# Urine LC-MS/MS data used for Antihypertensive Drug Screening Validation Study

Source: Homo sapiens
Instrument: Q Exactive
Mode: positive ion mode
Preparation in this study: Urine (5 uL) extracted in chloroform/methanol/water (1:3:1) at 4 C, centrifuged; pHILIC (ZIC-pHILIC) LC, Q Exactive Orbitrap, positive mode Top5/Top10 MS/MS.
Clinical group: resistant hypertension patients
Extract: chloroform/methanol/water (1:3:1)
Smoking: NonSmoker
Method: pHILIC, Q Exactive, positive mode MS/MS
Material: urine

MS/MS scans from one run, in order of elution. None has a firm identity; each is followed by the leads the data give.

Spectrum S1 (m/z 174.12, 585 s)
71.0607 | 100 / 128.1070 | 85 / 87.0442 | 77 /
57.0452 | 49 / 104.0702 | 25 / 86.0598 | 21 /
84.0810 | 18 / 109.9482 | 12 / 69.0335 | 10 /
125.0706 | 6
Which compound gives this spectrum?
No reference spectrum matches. No formula scored well.

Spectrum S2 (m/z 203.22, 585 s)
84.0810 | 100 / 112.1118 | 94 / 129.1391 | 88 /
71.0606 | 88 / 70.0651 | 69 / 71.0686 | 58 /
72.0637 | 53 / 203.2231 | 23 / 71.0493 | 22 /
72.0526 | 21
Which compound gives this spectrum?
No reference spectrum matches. No formula scored well.

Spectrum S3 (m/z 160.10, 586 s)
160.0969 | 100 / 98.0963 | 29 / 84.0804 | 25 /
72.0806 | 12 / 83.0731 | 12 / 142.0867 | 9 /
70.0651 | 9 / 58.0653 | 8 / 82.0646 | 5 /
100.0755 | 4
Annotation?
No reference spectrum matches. No formula scored well.

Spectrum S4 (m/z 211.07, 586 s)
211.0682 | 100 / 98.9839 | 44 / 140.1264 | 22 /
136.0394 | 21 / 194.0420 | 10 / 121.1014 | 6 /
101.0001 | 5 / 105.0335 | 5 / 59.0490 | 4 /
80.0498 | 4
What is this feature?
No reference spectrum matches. No formula scored well. By mass alone: 80.0498 C5H6N+, 59.0490 C3H7O+.

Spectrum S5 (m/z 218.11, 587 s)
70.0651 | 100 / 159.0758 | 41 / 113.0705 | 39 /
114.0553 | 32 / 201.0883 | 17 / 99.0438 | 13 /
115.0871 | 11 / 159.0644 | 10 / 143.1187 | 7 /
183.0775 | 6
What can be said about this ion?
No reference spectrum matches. No formula scored well.

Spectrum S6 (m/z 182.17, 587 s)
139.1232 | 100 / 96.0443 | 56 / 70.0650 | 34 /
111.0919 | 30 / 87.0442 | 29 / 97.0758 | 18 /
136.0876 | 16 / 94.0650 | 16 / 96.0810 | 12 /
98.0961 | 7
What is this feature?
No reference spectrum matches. No formula scored well.

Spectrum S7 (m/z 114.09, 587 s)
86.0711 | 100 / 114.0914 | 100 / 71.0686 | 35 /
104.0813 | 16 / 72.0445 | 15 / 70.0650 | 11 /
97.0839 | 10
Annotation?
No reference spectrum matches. No formula scored well. By mass alone: 86.0711 C3H8N3+, 72.0445 C3H6NO+, 70.0650 C4H8N+.

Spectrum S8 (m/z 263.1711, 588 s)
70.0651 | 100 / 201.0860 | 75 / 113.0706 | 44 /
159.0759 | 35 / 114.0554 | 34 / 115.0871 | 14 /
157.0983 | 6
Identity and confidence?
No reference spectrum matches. No formula scored well. By mass alone: 115.0871 C5H11N2O+, 114.0554 C5H8NO2+, 113.0706 C5H9N2O+, 70.0651 C4H8N+. Often a marker: 70.0651 (proline immonium); isomers are possible.

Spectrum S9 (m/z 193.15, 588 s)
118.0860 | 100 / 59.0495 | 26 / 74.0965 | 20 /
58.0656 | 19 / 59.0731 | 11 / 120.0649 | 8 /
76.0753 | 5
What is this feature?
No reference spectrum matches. No formula scored well. By mass alone: 74.0965 C4H12N+, 58.0656 C3H8N+.

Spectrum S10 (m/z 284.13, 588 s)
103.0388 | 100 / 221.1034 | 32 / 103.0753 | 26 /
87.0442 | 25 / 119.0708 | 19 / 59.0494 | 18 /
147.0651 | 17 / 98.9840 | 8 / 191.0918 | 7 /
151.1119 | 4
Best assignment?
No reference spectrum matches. No formula scored well. By mass alone: 103.0753 C5H11O2+, 103.0388 C4H7O3+, 87.0442 C4H7O2+, 59.0494 C3H7O+.

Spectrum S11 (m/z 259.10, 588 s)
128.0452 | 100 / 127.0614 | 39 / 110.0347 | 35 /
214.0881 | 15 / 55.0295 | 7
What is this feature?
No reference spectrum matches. No formula scored well. By mass alone: 55.0295 C2H3N2+.

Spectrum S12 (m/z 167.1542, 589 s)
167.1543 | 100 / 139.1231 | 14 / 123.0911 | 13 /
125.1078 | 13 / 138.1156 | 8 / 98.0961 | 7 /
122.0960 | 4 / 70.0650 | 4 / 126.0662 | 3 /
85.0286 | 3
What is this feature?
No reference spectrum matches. No formula scored well. By mass alone: 139.1231 C8H15N2+, 125.1078 C7H13N2+, 122.0960 C8H12N+, 98.0961 C6H12N+, 70.0650 C4H8N+. Often a marker: 70.0650 (proline immonium); isomers are possible.

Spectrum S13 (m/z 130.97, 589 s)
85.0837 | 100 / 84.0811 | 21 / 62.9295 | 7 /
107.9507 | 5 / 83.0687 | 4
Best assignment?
Likely inorganic or metal-containing ion. This scan alone may not settle the call. (p = 0.78)

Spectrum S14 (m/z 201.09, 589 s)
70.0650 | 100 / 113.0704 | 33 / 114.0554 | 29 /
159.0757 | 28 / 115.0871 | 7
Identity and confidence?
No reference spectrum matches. No formula scored well. By mass alone: 70.0650 C4H8N+. Often a marker: 70.0650 (proline immonium); isomers are possible.

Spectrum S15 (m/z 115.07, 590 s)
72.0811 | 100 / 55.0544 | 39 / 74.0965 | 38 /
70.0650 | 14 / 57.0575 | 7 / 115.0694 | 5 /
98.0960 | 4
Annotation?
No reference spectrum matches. No formula scored well.

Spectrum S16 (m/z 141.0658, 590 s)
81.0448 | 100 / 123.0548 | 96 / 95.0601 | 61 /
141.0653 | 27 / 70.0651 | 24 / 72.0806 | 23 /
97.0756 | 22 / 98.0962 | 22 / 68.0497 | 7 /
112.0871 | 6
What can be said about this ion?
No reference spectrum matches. No formula scored well. By mass alone: 97.0756 C5H9N2+, 95.0601 C5H7N2+, 81.0448 C4H5N2+, 70.0651 C4H8N+, 68.0497 C4H6N+. Often a marker: 70.0651 (proline immonium); isomers are possible.

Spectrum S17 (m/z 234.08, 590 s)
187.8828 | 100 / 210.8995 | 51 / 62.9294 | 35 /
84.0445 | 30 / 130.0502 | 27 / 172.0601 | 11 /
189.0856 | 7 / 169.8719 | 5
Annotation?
Likely inorganic or metal-containing ion. (p = 0.80)

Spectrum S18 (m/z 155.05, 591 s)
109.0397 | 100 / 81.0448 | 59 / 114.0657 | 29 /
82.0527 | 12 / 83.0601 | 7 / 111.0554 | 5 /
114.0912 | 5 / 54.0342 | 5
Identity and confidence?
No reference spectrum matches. No formula scored well. By mass alone: 83.0601 C4H7N2+, 81.0448 C4H5N2+.

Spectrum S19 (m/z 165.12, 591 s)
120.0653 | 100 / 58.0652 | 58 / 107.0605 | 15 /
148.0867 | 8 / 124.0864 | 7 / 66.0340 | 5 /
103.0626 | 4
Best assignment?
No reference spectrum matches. No formula scored well.

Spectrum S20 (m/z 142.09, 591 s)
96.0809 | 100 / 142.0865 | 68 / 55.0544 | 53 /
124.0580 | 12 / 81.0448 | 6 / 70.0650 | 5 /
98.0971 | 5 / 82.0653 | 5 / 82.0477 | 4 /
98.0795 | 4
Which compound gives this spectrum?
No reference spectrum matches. No formula scored well.

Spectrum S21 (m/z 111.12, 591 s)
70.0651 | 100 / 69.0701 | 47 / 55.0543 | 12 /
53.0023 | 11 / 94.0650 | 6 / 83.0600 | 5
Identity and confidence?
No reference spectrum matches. No formula scored well.

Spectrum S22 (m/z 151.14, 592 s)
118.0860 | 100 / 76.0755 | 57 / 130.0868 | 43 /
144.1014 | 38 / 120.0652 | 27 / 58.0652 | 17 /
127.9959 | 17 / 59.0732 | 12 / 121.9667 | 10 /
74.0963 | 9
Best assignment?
Possibly a dimer of the ion at 76.0755. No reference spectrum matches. No formula scored well.

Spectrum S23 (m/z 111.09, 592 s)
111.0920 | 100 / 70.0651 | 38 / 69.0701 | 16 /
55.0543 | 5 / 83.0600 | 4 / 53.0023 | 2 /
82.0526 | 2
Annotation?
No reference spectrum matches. No formula scored well. By mass alone: 83.0600 C4H7N2+, 70.0651 C4H8N+, 69.0701 C5H9+, 55.0543 C4H7+. Often a marker: 70.0651 (proline immonium); isomers are possible.

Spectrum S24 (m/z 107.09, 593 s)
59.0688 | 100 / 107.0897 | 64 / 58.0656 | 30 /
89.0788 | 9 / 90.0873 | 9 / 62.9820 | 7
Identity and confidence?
Best ion formula, uncertain: C4H12NO2+. The selected precursor is its M+1 isotope peak.

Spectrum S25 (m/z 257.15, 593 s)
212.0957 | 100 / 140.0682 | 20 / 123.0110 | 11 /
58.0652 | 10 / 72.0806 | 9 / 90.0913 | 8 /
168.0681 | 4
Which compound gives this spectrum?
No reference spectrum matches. No formula scored well. By mass alone: 90.0913 C4H12NO+, 72.0806 C4H10N+, 58.0652 C3H8N+.

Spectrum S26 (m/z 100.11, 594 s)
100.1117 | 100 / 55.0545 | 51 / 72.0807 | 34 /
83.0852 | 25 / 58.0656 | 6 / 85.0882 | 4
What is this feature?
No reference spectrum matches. No formula scored well. By mass alone: 83.0852 C6H11+.

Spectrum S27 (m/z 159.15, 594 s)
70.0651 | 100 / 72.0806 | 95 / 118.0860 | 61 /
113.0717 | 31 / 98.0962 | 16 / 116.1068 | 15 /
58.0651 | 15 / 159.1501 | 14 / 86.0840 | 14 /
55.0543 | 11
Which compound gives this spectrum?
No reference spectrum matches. No formula scored well. By mass alone: 116.1068 C6H14NO+, 98.0962 C6H12N+, 72.0806 C4H10N+, 70.0651 C4H8N+, 58.0651 C3H8N+, 55.0543 C4H7+. Often a marker: 70.0651 (proline immonium); isomers are possible.

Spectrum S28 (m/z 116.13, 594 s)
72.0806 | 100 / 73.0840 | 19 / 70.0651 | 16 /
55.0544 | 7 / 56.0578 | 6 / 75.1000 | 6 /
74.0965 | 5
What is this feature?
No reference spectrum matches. No formula scored well. By mass alone: 74.0965 C4H12N+, 72.0806 C4H10N+.

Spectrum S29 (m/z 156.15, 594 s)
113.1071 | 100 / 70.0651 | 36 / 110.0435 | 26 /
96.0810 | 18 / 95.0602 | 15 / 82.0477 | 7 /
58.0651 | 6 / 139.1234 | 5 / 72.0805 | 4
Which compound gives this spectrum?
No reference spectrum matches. No formula scored well. By mass alone: 113.1071 C6H13N2+, 96.0810 C6H10N+, 70.0651 C4H8N+, 58.0651 C3H8N+. Often a marker: 70.0651 (proline immonium); isomers are possible.

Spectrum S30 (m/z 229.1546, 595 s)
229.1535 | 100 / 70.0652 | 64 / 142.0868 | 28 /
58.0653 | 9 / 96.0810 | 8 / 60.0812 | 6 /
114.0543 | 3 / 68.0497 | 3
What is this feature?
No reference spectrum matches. No formula scored well. By mass alone: 96.0810 C6H10N+, 70.0652 C4H8N+, 60.0812 C3H10N+, 58.0653 C3H8N+. Often a marker: 70.0652 (proline immonium); isomers are possible.

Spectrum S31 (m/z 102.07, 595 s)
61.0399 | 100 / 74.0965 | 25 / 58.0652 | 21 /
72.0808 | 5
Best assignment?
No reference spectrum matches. No formula scored well.

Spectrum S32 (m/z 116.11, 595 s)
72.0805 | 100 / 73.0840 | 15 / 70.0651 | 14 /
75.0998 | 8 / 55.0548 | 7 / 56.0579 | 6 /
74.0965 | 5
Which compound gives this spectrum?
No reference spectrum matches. No formula scored well.

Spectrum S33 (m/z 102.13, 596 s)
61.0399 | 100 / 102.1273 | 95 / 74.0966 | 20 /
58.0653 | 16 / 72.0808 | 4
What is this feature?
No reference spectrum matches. No formula scored well.

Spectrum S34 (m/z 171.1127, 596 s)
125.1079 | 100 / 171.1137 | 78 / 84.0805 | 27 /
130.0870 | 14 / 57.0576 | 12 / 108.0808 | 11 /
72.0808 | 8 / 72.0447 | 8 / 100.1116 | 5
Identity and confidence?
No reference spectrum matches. No formula scored well. By mass alone: 108.0808 C7H10N+, 84.0805 C5H10N+, 72.0808 C4H10N+, 72.0447 C3H6NO+. Often a marker: 84.0805 (lysine or pipecolate immonium); isomers are possible.
